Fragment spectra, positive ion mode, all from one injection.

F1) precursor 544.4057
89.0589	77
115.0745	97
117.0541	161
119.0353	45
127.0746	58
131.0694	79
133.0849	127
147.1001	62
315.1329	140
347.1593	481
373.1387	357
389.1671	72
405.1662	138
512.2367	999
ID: Best ion formula, uncertain: C26H58NO10+. A better scan would help confirm this. Some main peaks are unassigned, so the spectrum may be mixed. It comes off at 6.1 min.

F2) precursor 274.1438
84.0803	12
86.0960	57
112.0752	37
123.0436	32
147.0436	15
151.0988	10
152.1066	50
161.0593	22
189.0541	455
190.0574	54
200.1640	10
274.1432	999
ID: [M+H]+ of C16H19NO3; best candidate, uncertain: O=C(C=CC=Cc1ccc(O)c(O)c1)N1CCCCC1. Likely class: Piperidines. It comes off at 6.0 min.
Peaks:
m/z 274.1432 C16H20NO3+ (precursor)
m/z 189.0541 C11H9O3+ (loss of C5H11N)
m/z 161.0593 C10H9O2+
m/z 152.1066 C9H14NO+
m/z 123.0436 C7H7O2+
m/z 112.0752 C6H10NO+
m/z 86.0960 C5H12N+
Possible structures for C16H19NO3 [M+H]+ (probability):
O=C(C=CC=Cc1ccc(O)c(O)c1)N1CCCCC1 66%
other 34%

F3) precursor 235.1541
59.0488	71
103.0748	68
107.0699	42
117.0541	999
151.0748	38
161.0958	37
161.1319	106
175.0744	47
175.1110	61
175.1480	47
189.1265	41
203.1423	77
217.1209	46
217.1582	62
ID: [M+H]+ of C11H22O5; a weak lead is methyl 2-[2-(2-butoxyethoxy)ethoxy]acetate, CCCCOCCOCCOCC(=O)OC or something close to it. It comes off at 6.3 min.
Peaks:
m/z 117.0541 C5H9O3+
m/z 107.0699 C4H11O3+
m/z 103.0748 C5H11O2+
m/z 59.0488 C3H7O+
Possible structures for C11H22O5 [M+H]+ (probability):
methyl 2-[2-(2-butoxyethoxy)ethoxy]acetate, CCCCOCCOCCOCC(=O)OC 38%
other 62%

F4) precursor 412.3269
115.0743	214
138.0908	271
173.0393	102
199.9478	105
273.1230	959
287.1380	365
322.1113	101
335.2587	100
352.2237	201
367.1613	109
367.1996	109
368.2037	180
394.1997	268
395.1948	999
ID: Best ion formula, uncertain: C20H46NO7+. A better scan would help confirm this. It comes off at 5.8 min.

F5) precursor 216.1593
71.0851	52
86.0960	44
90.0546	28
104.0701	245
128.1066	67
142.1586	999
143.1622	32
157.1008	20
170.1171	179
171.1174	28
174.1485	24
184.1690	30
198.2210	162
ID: Ion C11H22NO3+, likely [M+H]+ of C11H21NO3; structure open. Likely class: Carboxylic acids and derivatives. A better scan would help confirm this. It comes off at 6.1 min.
Peaks:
m/z 170.1171 C9H16NO2+ (loss of C2H6O)
m/z 142.1586 C9H20N+ (loss of C2H2O3)
m/z 128.1066 C7H14NO+ (loss of C4H8O2)
m/z 104.0701 C4H10NO2+
m/z 86.0960 C5H12N+
m/z 71.0851 C5H11+

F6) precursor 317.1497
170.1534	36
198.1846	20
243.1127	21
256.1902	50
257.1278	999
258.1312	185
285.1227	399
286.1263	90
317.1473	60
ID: Ion C17H21N2O4+, likely [M+H]+ of C17H20N2O4; structure open. It comes off at 6.2 min.
Peaks:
m/z 317.1473 C17H21N2O4+ (precursor)
m/z 285.1227 C16H17N2O3+ (loss of CH4O)
m/z 257.1278 C15H17N2O2+ (loss of C2H4O2)

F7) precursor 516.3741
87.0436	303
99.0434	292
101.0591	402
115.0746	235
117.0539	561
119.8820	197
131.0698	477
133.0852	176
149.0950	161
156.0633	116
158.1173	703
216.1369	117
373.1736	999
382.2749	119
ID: Composition C24H54NO10+; not identified further. A better scan would help confirm this. It comes off at 5.8 min.
Peaks:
m/z 216.1369 C14H18NO+
m/z 158.1173 C8H16NO2+
m/z 149.0950 C10H13O+
m/z 133.0852 C6H13O3+
m/z 131.0698 C6H11O3+
m/z 117.0539 C5H9O3+
m/z 115.0746 C6H11O2+
m/z 101.0591 C5H9O2+
m/z 99.0434 C5H7O2+
m/z 87.0436 C4H7O2+

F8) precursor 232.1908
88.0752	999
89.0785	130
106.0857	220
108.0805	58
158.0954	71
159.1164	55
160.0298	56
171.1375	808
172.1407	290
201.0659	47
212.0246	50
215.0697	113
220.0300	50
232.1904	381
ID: Ion C12H26NO3+, likely [M+H]+ of C12H25NO3; structure open. A better scan would help confirm this. It comes off at 6.2 min.
Peaks:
m/z 232.1904 C12H26NO3+ (precursor)
m/z 171.1375 C10H19O2+ (loss of C2H7NO)
m/z 108.0805 C7H10N+
m/z 106.0857 C4H12NO2+
m/z 88.0752 C4H10NO+
Possible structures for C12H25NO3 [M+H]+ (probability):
N,N-bis(2-hydroxyethyl)octanamide, CCCCCCCC(=O)N(CCO)CCO 35%
other 65%

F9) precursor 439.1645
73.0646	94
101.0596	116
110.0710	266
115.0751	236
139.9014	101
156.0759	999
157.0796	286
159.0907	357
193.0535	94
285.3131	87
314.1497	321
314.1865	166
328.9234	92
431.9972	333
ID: Ion C22H24ClN6O2+, likely [M+H]+ of C22H23ClN6O2; structure open. A better scan would help confirm this. It comes off at 6.1 min.
Peaks:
m/z 159.0907 C10H11N2+
m/z 156.0759 C6H10N3O2+
m/z 115.0751 C6H11O2+
m/z 110.0710 C5H8N3+
m/z 101.0596 C5H9O2+
m/z 73.0646 C4H9O+

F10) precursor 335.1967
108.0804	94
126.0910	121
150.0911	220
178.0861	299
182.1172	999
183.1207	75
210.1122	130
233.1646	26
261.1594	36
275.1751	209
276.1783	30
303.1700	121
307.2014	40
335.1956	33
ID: Ion C18H27N2O4+, likely [M+H]+ of C18H26N2O4; structure open. It comes off at 6.3 min.
Peaks:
m/z 335.1956 C18H27N2O4+ (precursor)
m/z 275.1751 C16H23N2O2+ (loss of C2H4O2)
m/z 210.1122 C11H16NO3+
m/z 182.1172 C10H16NO2+
m/z 178.0861 C10H12NO2+
m/z 150.0911 C9H12NO+
m/z 126.0910 C7H12NO+
m/z 108.0804 C7H10N+

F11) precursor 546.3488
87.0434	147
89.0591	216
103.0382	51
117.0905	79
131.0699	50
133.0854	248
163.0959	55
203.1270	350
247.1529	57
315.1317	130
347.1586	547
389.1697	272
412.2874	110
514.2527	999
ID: Composition C24H52NO12+; not identified further. A better scan would help confirm this. It comes off at 6.2 min.

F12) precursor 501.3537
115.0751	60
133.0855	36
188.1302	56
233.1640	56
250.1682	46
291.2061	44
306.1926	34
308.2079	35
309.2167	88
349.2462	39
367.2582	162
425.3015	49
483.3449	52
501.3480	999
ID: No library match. Formula: undetermined. Small ions: 133.0855 C6H13O3+, 115.0751 C6H11O2+. It comes off at 6.0 min.

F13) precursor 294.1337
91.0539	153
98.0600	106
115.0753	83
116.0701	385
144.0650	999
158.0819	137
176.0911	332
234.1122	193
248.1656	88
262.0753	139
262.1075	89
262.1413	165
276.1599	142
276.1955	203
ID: [M+H]+ of C15H19NO5; best candidate, uncertain: dimethyl 2-[(2-phenylacetyl)amino]pentanedioate, COC(=O)CCC(NC(=O)Cc1ccccc1)C(=O)OC. It comes off at 5.7 min.
Peaks:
m/z 234.1122 C13H16NO3+ (loss of C2H4O2)
m/z 176.0911 C7H14NO4+
m/z 144.0650 C6H10NO3+
m/z 116.0701 C5H10NO2+
m/z 115.0753 C6H11O2+
m/z 98.0600 C5H8NO+
m/z 91.0539 C7H7+
Possible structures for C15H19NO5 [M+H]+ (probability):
dimethyl 2-[(2-phenylacetyl)amino]pentanedioate, COC(=O)CCC(NC(=O)Cc1ccccc1)C(=O)OC 55%
2-(3-phenylpropanoylamino)hexanedioic acid, O=C(O)CCCC(NC(=O)CCc1ccccc1)C(=O)O 9%
other 36%

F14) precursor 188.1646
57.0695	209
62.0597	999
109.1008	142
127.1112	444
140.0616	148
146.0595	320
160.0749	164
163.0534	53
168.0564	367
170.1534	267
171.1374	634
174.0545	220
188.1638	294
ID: [M+H]+ of C10H21NO2; best candidate, uncertain: NAE 8:0, CCCCCCCC(=O)NCCO. It comes off at 5.7 min.
Peaks:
m/z 188.1638 C10H22NO2+ (precursor)
m/z 171.1374 C10H19O2+ (loss of NH3)
m/z 170.1534 C10H20NO+ (loss of H2O)
m/z 127.1112 C8H15O+ (loss of C2H7NO)
m/z 109.1008 C8H13+ (loss of C2H9NO2)
m/z 62.0597 C2H8NO+
m/z 57.0695 C4H9+
Possible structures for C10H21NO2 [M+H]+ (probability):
NAE 8:0, CCCCCCCC(=O)NCCO 53%
2-aminoethyl octanoate, CCCCCCCC(=O)OCCN (in silico) 3%
other 44%

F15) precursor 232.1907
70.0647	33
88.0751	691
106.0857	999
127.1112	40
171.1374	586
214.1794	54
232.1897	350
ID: [M+H]+ of C12H25NO3, probably N,N-bis(2-hydroxyethyl)octanamide, CCCCCCCC(=O)N(CCO)CCO. Likely class: Fatty Acyls. It comes off at 5.7 min.
Peaks:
m/z 232.1897 C12H26NO3+ (precursor)
m/z 214.1794 C12H24NO2+ (loss of H2O)
m/z 171.1374 C10H19O2+ (loss of C2H7NO)
m/z 127.1112 C8H15O+
m/z 106.0857 C4H12NO2+
m/z 88.0751 C4H10NO+
Possible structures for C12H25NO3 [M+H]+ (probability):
N,N-bis(2-hydroxyethyl)octanamide, CCCCCCCC(=O)N(CCO)CCO 78%
other 22%

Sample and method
Source given for the study: environmental samples
Acquired on: LTQ Orbitrap Elite
Study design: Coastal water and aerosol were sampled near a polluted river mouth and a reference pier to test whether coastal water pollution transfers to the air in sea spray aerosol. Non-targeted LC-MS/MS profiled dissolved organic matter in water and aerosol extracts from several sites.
Setting: river water (Tijuana River)
Extract: PPL solid-phase extraction
Latitude and longitude as deposited: 32.55 N, 117.08 W
Method: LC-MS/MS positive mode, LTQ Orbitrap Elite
Material: seawater or river water
Site: Tijuana River
Dataset: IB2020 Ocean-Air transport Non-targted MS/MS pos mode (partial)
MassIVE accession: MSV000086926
